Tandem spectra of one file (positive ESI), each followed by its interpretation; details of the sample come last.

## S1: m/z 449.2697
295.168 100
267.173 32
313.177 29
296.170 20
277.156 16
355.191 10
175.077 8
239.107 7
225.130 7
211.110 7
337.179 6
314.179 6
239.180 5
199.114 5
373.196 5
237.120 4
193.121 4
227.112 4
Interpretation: Best ion formula, uncertain: C29H37O4+. Retention 68 s.
Peaks:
- 355.191 C22H27O4+
- 337.179 C22H25O3+
- 277.156 C20H21O+
- 267.173 C19H23O+
- 239.180 C18H23+
- 239.107 C16H15O2+
- 211.110 C15H15O+
- 193.121 C12H17O2+
- 175.077 C11H11O2+

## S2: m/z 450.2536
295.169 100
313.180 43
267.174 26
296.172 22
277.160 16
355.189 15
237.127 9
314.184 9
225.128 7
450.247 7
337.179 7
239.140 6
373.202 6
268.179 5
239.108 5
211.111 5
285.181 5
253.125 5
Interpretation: Best ion formula, uncertain: C24H36NO7+. A better scan would help confirm this. Some main peaks are unassigned, so the spectrum may be mixed. Retention 85 s.

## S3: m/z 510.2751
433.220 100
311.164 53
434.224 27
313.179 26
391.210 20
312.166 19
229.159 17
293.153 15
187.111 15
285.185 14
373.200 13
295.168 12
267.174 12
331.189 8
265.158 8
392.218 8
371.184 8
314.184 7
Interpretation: Ion C26H40NO9+, likely [M+NH4]+ of C26H36O9; structure open. A better scan would help confirm this. Retention 89 s.
Peaks:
- 433.220 C24H33O7+
- 391.210 C22H31O6+
- 373.200 C22H29O5+
- 331.189 C20H27O4+
- 285.185 C19H25O2+
- 267.174 C19H23O+
- 265.158 C19H21O+
- 229.159 C16H21O+
- 187.111 C13H15O+

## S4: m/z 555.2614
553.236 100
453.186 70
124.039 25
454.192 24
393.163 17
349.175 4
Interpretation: Best ion formula, uncertain: C31H39O9+. A better scan would help confirm this. Retention 101 s.

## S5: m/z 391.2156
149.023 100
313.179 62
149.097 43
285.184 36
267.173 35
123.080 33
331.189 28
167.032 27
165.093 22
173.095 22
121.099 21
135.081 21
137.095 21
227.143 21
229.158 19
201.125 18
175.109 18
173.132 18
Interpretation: Not annotated. Retention 115 s.

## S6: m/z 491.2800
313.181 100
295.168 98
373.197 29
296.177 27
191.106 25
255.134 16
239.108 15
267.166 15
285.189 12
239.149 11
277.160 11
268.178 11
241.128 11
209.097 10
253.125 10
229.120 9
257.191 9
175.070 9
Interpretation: Best ion formula, uncertain: C26H39N2O7+. Another ion of the same compound would help confirm this. Retention 116 s.
Peaks:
- 257.191 C18H25O+
- 255.134 C12H19N2O4+
- 253.125 C10H21O7+
- 241.128 C9H21O7+
- 239.149 C10H23O6+
- 239.108 C16H15O2+
- 209.097 C15H13O+
- 191.106 C12H15O2+
- 175.070 C6H11N2O4+

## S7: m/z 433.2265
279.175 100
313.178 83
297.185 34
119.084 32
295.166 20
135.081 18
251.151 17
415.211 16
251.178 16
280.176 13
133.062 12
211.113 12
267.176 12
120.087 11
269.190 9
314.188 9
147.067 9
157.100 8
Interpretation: Best ion formula, uncertain: C24H33O7+. Another ion of the same compound would help confirm this. Retention 117 s.
Peaks:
- 415.211 C24H31O6+
- 297.185 C20H25O2+
- 279.175 C20H23O+
- 269.190 C19H25O+
- 267.176 C19H23O+
- 251.178 C19H23+
- 251.151 C11H23O6+
- 211.113 C15H15O+
- 157.100 C12H13+
- 135.081 C9H11O+
- 119.084 C9H11+

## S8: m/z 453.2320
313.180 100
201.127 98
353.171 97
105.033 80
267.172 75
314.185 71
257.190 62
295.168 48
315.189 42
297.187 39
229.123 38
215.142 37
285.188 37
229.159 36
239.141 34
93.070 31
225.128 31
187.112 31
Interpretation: Candidate ion formulas, none certain: C25H33N4O2S+ (score 0.10, explains 100%). Retention 125 s.

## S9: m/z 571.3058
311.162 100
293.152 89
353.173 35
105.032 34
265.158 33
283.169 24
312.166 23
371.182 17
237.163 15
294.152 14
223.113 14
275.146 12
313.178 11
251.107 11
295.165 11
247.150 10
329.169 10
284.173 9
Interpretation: Best ion formula, uncertain: C31H43N2O8+. Another ion of the same compound would help confirm this. Retention 128 s.
Peaks:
- 329.169 C15H25N2O6+
- 283.169 C19H23O2+
- 275.146 C13H23O6+
- 265.158 C19H21O+
- 251.107 C17H15O2+
- 247.150 C19H19+
- 237.163 C18H21+
- 223.113 C16H15O+
- 105.032 C7H5O+

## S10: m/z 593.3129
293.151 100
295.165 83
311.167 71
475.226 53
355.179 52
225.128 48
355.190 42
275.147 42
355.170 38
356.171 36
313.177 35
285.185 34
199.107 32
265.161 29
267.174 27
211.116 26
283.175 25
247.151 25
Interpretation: Best ion formula, uncertain: C30H45N2O10+. Another ion of the same compound would help confirm this. Retention 136 s.
Peaks:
- 356.171 C17H26NO7+
- 355.190 C22H27O4+
- 355.170 C13H27N2O9+
- 311.167 C13H27O8+
- 285.185 C19H25O2+
- 283.175 C12H27O7+
- 275.147 C13H23O6+
- 267.174 C19H23O+
- 265.161 C12H25O6+
- 247.151 C12H23O5+
- 225.128 C16H17O+
- 211.116 C8H19O6+
- 199.107 C9H15N2O3+

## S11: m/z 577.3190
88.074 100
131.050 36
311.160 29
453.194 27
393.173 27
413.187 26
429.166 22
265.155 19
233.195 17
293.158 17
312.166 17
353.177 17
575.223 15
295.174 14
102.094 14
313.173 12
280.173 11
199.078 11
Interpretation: Best ion formula, uncertain: C30H45N2O9+. Another ion of the same compound would help confirm this. Retention 144 s.
Peaks:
- 413.187 C19H29N2O8+
- 312.166 C12H26NO8+
- 293.158 C13H25O7+
- 280.173 C12H26NO6+
- 265.155 C14H21N2O3+
- 131.050 C9H7O+
- 88.074 C4H10NO+

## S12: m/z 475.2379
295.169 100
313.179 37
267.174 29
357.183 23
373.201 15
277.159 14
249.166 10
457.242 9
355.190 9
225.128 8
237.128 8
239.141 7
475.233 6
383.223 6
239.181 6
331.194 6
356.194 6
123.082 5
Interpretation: Best ion formula, uncertain: C26H35O8+. A better scan would help confirm this. Retention 150 s.
Peaks:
- 475.233 C26H35O8+ precursor
- 383.223 C24H31O4+
- 373.201 C22H29O5+
- 357.183 C25H25O2+
- 355.190 C22H27O4+
- 331.194 C20H27O4+
- 277.159 C20H21O+
- 267.174 C19H23O+
- 249.166 C19H21+
- 239.181 C18H23+
- 239.141 C17H19O+
- 237.128 C17H17O+
- 225.128 C16H17O+

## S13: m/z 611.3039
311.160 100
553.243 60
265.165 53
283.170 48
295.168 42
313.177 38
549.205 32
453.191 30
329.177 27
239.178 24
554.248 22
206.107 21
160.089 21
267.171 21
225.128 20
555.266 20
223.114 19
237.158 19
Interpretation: Best ion formula, uncertain: C33H43N2O9+. Another ion of the same compound would help confirm this. Retention 188 s.
Peaks:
- 555.266 C30H39N2O8+
- 553.243 C31H37O9+
- 283.170 C19H23O2+
- 265.165 C12H25O6+
- 239.178 C18H23+
- 237.158 C13H21N2O2+
- 225.128 C16H17O+
- 223.114 C16H15O+

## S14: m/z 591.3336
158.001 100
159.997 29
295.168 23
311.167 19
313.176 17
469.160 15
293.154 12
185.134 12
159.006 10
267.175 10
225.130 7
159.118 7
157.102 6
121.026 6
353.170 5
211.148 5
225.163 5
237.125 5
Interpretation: Best ion formula, uncertain: C31H47N2O9+. Another ion of the same compound would help confirm this. Retention 192 s.
Peaks:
- 293.154 C20H21O2+
- 267.175 C19H23O+
- 225.163 C17H21+
- 211.148 C16H19+
- 185.134 C14H17+
- 159.118 C12H15+
- 157.102 C12H13+
- 121.026 C7H5O2+

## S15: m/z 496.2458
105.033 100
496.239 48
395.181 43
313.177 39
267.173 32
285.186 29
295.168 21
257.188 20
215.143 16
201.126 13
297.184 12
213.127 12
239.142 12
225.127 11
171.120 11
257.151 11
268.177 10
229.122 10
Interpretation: Best ion formula, uncertain: C29H35O7+. What was isolated is the M+1 isotope of that ion. Retention 196 s.

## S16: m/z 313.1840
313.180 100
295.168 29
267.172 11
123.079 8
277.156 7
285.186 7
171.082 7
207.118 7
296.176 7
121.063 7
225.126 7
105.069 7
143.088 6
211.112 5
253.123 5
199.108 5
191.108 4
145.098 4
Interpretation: Best ion formula, uncertain: C20H25O3+. Retention 214 s.
Peaks:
- 285.186 C19H25O2+
- 277.156 C20H21O+
- 267.172 C19H23O+
- 253.123 C17H17O2+
- 225.126 C16H17O+
- 211.112 C15H15O+
- 207.118 C16H15+
- 191.108 C12H15O2+
- 171.082 C12H11O+
- 123.079 C8H11O+
- 121.063 C8H9O+
- 105.069 C8H9+

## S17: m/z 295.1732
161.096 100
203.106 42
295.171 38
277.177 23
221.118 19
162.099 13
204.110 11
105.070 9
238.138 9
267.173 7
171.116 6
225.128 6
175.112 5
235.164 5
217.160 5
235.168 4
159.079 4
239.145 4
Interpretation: Best ion formula, uncertain: C13H27O7+. May be an in-source fragment. Retention 217 s.

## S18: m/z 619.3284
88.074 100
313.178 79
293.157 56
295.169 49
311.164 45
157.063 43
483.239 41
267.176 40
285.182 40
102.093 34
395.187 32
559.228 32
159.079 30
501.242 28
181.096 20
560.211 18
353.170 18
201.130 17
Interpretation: Low-mass fragments fit 88.074 C4H10NO+. Retention 223 s.

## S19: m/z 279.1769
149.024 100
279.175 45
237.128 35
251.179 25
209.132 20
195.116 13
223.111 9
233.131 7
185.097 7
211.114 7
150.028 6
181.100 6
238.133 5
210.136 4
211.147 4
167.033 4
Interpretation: Best ion formula, uncertain: C20H23O+. Retention 258 s.

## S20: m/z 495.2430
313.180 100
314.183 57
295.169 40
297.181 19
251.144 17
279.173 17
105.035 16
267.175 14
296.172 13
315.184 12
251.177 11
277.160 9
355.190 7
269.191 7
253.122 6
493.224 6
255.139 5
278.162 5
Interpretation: Best ion formula, uncertain: C29H35O7+. A better scan would help confirm this. Retention 265 s.
Peaks:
- 355.190 C22H27O4+
- 297.181 C20H25O2+
- 279.173 C20H23O+
- 277.160 C20H21O+
- 269.191 C19H25O+
- 267.175 C19H23O+
- 255.139 C17H19O2+
- 253.122 C17H17O2+
- 251.177 C19H23+
- 251.144 C18H19O+
- 105.035 C7H5O+

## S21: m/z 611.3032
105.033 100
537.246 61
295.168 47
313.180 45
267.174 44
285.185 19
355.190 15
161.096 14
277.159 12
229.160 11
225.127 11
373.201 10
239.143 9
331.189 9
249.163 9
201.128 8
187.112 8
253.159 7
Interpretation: Candidate ion formulas, none certain: C38H43O7+ (score 0.13, explains 100%); C31H47O12+ (score 0.12, explains 100%). Retention 265 s.

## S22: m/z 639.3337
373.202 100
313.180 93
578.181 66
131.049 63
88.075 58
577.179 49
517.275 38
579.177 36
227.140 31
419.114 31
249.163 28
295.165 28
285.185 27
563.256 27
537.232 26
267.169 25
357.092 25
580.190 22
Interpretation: Best ion formula, uncertain: C35H47N2O9+. Another ion of the same compound would help confirm this. Retention 267 s.
Peaks:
- 563.256 C33H39O8+
- 537.232 C33H33N2O5+
- 373.202 C22H29O5+
- 285.185 C19H25O2+
- 267.169 C14H23N2O3+
- 249.163 C19H21+
- 131.049 C9H7O+
- 88.075 C4H10NO+

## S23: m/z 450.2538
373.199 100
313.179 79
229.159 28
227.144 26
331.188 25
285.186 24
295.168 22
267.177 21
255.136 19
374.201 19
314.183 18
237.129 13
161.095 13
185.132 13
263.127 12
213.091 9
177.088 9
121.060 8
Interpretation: Best ion formula, uncertain: C24H36NO7+. Another ion of the same compound would help confirm this. Retention 276 s.
Peaks:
- 373.199 C22H29O5+
- 331.188 C20H27O4+
- 285.186 C19H25O2+
- 263.127 C15H19O4+
- 255.136 C17H19O2+
- 237.129 C17H17O+
- 229.159 C16H21O+
- 227.144 C16H19O+
- 213.091 C14H13O2+
- 185.132 C14H17+
- 161.095 C11H13O+

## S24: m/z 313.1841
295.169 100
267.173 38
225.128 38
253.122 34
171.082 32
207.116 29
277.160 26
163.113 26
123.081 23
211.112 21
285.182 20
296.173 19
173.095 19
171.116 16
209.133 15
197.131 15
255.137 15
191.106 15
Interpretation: Best ion formula, uncertain: C20H25O3+. Retention 279 s.
Peaks:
- 285.182 C19H25O2+
- 277.160 C20H21O+
- 267.173 C19H23O+
- 255.137 C17H19O2+
- 253.122 C17H17O2+
- 225.128 C16H17O+
- 211.112 C15H15O+
- 209.133 C16H17+
- 207.116 C16H15+
- 197.131 C15H17+
- 191.106 C12H15O2+
- 173.095 C12H13O+
- 171.116 C13H15+
- 163.113 C11H15O+
- 123.081 C8H11O+

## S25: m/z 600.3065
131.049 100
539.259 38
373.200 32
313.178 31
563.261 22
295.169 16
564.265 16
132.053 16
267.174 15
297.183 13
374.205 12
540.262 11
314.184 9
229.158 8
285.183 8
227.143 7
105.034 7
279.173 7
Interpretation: Best ion formula, uncertain: C33H44NO9+. What was isolated is the M+2 isotope of that ion. Retention 288 s.

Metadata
Organism or sample type: Euphorbia abdelkuri
Mass spectrometer: Maxis II q-TOF
Preparation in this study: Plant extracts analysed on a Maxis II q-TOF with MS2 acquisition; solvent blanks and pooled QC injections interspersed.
Data set: Various plant parts
MassIVE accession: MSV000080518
